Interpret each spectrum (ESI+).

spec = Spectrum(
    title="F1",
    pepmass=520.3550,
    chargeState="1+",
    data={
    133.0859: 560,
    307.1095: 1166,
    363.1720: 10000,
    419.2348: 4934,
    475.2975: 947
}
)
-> Likely formula C30H47O4P ([M+NH4]+, ion C30H51NO4P+). Elutes at 2.8 min.
Ranked candidates for C30H47O4P [M+NH4]+: bis(2,4-ditert-butylphenyl) ethyl phosphate, CCOP(=O)(Oc1ccc(C(C)(C)C)cc1C(C)(C)C)Oc1ccc(C(C)(C)C)cc1C(C)(C)C (37%) | not listed (63%)
Peaks: m/z 475.2975 C28H44O4P+ (C2H7N lost) | m/z 419.2348 C24H36O4P+ | m/z 363.1720 C20H28O4P+ | m/z 307.1095 C16H20O4P+

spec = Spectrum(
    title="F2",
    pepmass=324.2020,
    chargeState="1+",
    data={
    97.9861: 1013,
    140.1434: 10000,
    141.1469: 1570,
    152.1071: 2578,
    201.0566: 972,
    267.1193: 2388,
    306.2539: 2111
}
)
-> Formula candidates: C14H30NO7+, score 0.13. Small ions: 140.1434 C9H18N+. Elutes at 4.1 min.

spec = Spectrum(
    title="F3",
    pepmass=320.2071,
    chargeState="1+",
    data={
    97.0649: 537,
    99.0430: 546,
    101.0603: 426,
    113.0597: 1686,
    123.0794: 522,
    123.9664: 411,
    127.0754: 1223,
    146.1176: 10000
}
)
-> Tentative composition C15H30NO6+. The call may need more than this one scan. Elutes at 4.1 min.
Peaks: m/z 127.0754 C7H11O2+ | m/z 123.0794 C8H11O+ | m/z 113.0597 C6H9O2+ | m/z 101.0603 C5H9O2+ | m/z 97.0649 C6H9O+

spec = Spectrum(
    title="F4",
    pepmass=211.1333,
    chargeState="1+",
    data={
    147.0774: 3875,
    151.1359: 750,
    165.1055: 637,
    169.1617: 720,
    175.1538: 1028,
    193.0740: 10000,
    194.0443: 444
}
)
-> Ion formula C12H19O3+; adduct and structure open. This scan alone may not settle the call. Some main peaks are unassigned, so the spectrum may be mixed. Elutes at 4.4 min.

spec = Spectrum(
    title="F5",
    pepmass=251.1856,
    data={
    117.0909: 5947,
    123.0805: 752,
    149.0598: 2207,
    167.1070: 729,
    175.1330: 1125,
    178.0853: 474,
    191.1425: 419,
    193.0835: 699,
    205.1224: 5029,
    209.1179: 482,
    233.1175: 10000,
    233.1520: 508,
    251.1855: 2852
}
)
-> Tentative composition C12H27O5+. Elutes at 4.3 min.

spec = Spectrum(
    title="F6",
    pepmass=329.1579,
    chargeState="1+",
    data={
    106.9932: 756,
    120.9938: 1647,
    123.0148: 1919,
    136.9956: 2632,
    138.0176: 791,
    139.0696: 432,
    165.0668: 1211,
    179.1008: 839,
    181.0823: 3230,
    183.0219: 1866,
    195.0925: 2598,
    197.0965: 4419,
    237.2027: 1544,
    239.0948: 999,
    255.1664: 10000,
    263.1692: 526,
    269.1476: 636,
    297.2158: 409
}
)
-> Tentative composition C15H22N4NaO3+. Some main peaks are unassigned, so the spectrum may be mixed. Elutes at 3.4 min.

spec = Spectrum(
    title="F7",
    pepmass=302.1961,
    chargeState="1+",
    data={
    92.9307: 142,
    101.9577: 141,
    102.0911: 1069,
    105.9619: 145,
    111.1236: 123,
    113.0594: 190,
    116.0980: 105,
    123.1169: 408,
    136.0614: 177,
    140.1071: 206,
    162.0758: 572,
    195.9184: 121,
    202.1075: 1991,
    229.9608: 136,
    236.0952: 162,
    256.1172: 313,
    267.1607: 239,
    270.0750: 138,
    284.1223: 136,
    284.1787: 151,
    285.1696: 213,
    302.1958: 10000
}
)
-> Tentative composition C15H28NO5+. Elutes at 3.0 min.
Peaks: m/z 302.1958 C15H28NO5+ precursor | m/z 285.1696 C15H25O5+ (NH3 lost) | m/z 202.1075 C9H16NO4+ | m/z 162.0758 C6H12NO4+ | m/z 140.1071 C8H14NO+ | m/z 136.0614 C4H10NO4+ | m/z 123.1169 C9H15+ | m/z 113.0594 C6H9O2+ | m/z 102.0911 C5H12NO+

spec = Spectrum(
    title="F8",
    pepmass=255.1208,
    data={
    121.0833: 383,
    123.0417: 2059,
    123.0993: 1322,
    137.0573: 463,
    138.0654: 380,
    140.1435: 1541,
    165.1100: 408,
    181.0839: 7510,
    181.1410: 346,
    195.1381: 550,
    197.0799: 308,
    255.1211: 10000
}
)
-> No confident match or formula. Elutes at 4.0 min.

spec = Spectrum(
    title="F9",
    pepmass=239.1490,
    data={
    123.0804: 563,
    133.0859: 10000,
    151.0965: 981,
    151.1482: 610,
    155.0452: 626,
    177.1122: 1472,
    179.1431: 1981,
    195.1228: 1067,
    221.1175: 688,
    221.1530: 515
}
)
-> Likely pentaethylene glycol, OCCOCCOCCOCCOCCO (C10H22O6, [M+H]+). Elutes at 3.2 min.
Ranked candidates for C10H22O6 [M+H]+: pentaethylene glycol, OCCOCCOCCOCCOCCO (86%) | not listed (14%)
Peaks: m/z 195.1228 C8H19O5+ (C2H4O lost) | m/z 177.1122 C8H17O4+ (*CCOCCOCCOCCO) | m/z 151.0965 C6H15O4+ (*OCCOCCOCCO) | m/z 133.0859 C6H13O3+ (*CCOCCOCCO) | m/z 123.0804 C8H11O+

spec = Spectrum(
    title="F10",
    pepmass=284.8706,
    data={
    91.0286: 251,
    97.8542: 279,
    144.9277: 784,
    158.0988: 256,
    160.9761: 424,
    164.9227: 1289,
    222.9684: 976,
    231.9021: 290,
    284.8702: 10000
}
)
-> Likely inorganic or metal-containing ion. Elutes at 1.3 min.

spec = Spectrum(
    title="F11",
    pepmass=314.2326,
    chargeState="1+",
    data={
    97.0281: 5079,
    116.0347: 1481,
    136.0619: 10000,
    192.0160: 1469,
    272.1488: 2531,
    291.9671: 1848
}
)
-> Tentative composition C17H32NO4+. This scan alone may not settle the call. Elutes at 2.9 min.

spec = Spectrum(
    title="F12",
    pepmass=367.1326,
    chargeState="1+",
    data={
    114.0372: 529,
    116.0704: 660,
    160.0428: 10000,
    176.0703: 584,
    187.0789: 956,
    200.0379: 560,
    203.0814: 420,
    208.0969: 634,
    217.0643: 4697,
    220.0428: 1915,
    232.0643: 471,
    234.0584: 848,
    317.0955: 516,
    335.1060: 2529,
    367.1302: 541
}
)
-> Likely COC(=O)C(NC(=O)Cc1ccccc1)C1NC(C(=O)O)C(C)(C)S1 (C17H22N2O5S, [M+H]+). Class: Carboxylic acids and derivatives. Elutes at 3.5 min.
Ranked candidates for C17H22N2O5S [M+H]+: COC(=O)C(NC(=O)Cc1ccccc1)C1NC(C(=O)O)C(C)(C)S1 (72%) | not listed (28%)
Peaks: m/z 367.1302 C17H23N2O5S+ precursor | m/z 335.1060 C16H19N2O4S+ (CH4O lost) | m/z 317.0955 C16H17N2O3S+ (CH6O2 lost) | m/z 234.0584 C12H12NO2S+ | m/z 232.0643 C9H14NO4S+ (*C(C(=O)OC)C1NC(C(=O)O)C(C)(C)S1) | m/z 220.0428 C11H10NO2S+ | m/z 208.0969 C11H14NO3+ (*C(NC(=O)Cc1ccccc1)C(=O)OC) | m/z 203.0814 C11H11N2O2+ | m/z 200.0379 C8H10NO3S+ | m/z 187.0789 C9H15O2S+ | m/z 176.0703 C10H10NO2+ | m/z 160.0428 C6H10NO2S+ (*C1NC(C(=O)O)C(C)(C)S1) | m/z 116.0704 C5H10NO2+ | m/z 114.0372 C5H8NS+

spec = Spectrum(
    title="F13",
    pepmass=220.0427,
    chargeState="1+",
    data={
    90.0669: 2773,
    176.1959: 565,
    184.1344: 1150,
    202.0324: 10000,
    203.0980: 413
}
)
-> Likely formula C11H9NO2S ([M+H]+, ion C11H10NO2S+). Elutes at 2.8 min.
Peaks: m/z 202.0324 C11H8NOS+ (H2O lost)

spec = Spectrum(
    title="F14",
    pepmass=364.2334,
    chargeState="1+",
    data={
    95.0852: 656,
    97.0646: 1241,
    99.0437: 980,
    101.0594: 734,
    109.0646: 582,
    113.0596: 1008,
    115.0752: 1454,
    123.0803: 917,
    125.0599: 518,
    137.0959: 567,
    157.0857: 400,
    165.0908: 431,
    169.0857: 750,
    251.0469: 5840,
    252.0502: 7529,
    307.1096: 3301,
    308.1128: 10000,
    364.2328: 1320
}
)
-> Tentative composition C17H34NO7+. Some main peaks are unassigned, so the spectrum may be mixed. Elutes at 3.1 min.

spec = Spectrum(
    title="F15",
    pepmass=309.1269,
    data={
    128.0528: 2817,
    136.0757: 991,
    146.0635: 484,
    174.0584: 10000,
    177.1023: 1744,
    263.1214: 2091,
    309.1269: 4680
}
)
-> Likely benzylpenilloic acid, CC1(C)SC(CNC(=O)Cc2ccccc2)NC1C(=O)O (C15H20N2O3S, [M+H]+). Class: Carboxylic acids and derivatives. Elutes at 3.0 min.
Ranked candidates for C15H20N2O3S [M+H]+: benzylpenilloic acid, CC1(C)SC(CNC(=O)Cc2ccccc2)NC1C(=O)O (78%) | not listed (22%)
Peaks: m/z 309.1269 C15H21N2O3S+ precursor | m/z 263.1214 C14H19N2OS+ (CH2O2 lost) | m/z 177.1023 C10H13N2O+ | m/z 174.0584 C7H12NO2S+ (*CC1NC(C(=O)O)C(C)(C)S1) | m/z 146.0635 C6H12NOS+ | m/z 136.0757 C8H10NO+ (*NC(=O)Cc1ccccc1) | m/z 128.0528 C6H10NS+

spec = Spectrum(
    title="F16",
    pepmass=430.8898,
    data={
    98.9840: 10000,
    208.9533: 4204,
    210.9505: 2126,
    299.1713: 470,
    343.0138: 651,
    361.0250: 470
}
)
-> Likely inorganic or metal-containing ion. Elutes at 3.7 min.

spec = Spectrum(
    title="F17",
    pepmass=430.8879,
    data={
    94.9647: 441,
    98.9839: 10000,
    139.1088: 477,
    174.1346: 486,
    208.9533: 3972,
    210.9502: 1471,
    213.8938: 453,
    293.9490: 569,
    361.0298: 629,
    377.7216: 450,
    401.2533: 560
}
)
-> Likely inorganic or metal-containing ion. Elutes at 0.3 min.

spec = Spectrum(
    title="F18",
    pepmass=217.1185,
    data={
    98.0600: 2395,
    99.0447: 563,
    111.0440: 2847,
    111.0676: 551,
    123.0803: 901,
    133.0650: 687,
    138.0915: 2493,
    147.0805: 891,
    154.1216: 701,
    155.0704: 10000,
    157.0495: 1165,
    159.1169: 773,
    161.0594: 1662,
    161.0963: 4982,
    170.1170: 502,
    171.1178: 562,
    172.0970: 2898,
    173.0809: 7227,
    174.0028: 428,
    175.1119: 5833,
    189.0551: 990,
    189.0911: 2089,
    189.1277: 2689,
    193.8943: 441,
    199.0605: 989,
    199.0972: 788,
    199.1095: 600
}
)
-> Neutral losses: CH3NO to 172.0970. Small ions: 172.0970 C8H14NO3+, 155.0704 C8H11O3+, 138.0915 C8H12NO+, 123.0803 C8H11O+, 111.0440 C6H7O2+, 99.0447 C5H7O2+, 98.0600 C5H8NO+. Elutes at 4.1 min.

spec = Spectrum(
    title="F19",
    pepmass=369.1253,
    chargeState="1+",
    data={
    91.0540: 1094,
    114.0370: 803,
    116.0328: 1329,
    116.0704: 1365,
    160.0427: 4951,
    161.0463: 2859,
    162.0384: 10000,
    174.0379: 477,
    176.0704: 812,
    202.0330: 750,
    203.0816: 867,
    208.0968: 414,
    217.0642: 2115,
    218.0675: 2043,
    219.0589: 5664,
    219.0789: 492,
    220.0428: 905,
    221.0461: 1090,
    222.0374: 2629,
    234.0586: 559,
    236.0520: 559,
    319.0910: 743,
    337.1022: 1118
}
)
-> Small ions: 116.0704 C5H10NO2+, 91.0540 C7H7+. Elutes at 2.7 min.

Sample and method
Sample origin: Homo sapiens
Mass spectrometer: LTQ Orbitrap Velos
Time: 36 h
Treatment: icMERS-CoV infection
Material: primary lung fibroblasts
Method: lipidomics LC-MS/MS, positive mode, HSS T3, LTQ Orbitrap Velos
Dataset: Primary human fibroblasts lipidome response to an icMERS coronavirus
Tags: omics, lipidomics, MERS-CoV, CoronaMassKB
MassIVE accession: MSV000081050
